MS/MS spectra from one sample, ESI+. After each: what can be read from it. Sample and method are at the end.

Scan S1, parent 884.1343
- INTENSE [>33%]: 183.1484 226.1188
- MODERATE [8-33%]: 169.0988 [C6H18O3P+] 211.1439 217.1330 227.1238 233.1292 245.1288 251.1515 298.1380 323.1719 340.1590 354.1741 365.1996 484.2527 511.2823 598.2995 728.9119
Annotation: Ion formula probably C25H41N7O20P3S+. Eluted at 5.0 min.

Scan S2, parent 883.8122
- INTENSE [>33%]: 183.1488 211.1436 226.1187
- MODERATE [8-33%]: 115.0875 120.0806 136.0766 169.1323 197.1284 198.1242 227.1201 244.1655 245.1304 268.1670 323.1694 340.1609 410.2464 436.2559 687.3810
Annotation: Small ions: 120.0806 C8H10N+. Often a marker: 120.0806 (phenylalanine immonium); isomers are possible. Eluted at 5.0 min.

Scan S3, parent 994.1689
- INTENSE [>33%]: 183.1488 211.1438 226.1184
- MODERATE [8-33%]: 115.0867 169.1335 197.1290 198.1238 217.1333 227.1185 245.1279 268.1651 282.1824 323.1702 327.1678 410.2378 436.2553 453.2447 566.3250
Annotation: Small ions: 115.0867 C5H11N2O+. Eluted at 5.0 min.

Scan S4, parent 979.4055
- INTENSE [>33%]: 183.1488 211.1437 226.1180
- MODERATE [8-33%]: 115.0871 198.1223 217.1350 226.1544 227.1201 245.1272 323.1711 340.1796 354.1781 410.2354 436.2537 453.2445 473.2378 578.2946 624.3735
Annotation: Small ions: 115.0871 C5H11N2O+. Eluted at 5.0 min.

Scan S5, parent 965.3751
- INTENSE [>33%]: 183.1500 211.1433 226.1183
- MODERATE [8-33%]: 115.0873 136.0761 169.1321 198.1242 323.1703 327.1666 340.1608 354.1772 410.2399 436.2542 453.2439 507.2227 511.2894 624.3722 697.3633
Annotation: Small ions: 136.0761 C8H10NO+, 115.0873 C5H11N2O+. Often a marker: 136.0761 (tyrosine immonium); isomers are possible. Eluted at 5.1 min.

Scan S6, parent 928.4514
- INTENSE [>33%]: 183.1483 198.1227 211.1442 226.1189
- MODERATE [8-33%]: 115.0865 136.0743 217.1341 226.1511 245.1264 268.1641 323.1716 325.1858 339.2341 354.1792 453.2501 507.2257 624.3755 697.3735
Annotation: Small ions: 115.0865 C5H11N2O+. Eluted at 5.1 min.

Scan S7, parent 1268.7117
- INTENSE [>33%]: 183.1494 [C10H19N2O+] 211.1423 226.1189 [C10H16N3O3+]
- MODERATE [8-33%]: 169.0950 268.1636 [C9H18N9O+] 282.1818 [C14H24N3O3+] 297.1494 [C19H21O3+] 323.1729 367.2368 410.2401 436.2523 453.2464 473.2375 480.3101 511.2840 566.3277 624.3657 687.3824
Annotation: Ion formula probably C63H94N15O13+. Eluted at 5.1 min.

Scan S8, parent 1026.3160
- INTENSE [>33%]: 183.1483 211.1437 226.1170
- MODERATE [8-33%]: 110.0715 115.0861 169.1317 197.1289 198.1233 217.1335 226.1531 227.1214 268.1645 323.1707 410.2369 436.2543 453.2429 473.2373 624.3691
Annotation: Small ions: 115.0861 C5H11N2O+. Eluted at 5.1 min.

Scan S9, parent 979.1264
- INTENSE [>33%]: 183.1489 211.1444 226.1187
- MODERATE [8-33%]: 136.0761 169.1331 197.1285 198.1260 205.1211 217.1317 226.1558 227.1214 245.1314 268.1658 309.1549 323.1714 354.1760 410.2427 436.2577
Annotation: Small ions: 136.0761 C8H10NO+. Often a marker: 136.0761 (tyrosine immonium); isomers are possible. Eluted at 5.2 min.

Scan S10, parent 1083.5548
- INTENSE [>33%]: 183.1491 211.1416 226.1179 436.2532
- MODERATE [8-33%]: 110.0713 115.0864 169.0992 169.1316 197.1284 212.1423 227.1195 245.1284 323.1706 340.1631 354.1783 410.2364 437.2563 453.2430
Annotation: Small ions: 115.0864 C5H11N2O+, 110.0713 C5H8N3+. Often a marker: 110.0713 (histidine immonium); isomers are possible. Eluted at 5.3 min.

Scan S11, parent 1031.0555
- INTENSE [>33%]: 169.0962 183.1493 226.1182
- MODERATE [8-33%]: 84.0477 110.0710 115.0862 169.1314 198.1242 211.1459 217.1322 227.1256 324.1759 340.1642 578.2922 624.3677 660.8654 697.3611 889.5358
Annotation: Small ions: 115.0862 C5H11N2O+, 110.0710 C5H8N3+. Often a marker: 110.0710 (histidine immonium); isomers are possible. Eluted at 5.4 min.

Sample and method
Organism: Homo sapiens
Mass spectrometer: maXis
Study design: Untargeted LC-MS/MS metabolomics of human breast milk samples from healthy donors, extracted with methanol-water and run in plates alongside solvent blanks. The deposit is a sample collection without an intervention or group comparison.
Extract: methanol-water (4:1)
Material: breast milk
Method: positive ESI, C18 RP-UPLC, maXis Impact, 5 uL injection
Clinical group: healthy
Tags: breast milk, GNPS, SEED CMI
